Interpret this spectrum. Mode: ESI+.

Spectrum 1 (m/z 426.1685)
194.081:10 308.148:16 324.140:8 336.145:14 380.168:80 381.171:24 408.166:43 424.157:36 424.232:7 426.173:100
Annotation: Tentative composition C27H24NO4+. Observed at 183 s.

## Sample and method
Organism or sample type: Cyanobacteria
Acquired on: maXis
Preparation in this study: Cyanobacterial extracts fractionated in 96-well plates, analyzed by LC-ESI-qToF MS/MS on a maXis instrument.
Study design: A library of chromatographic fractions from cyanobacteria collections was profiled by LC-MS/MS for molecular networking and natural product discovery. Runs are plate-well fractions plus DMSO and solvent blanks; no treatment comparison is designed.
Method: LC-ESI-qToF MS/MS, maXis
Dataset: Cyanobacteria
MassIVE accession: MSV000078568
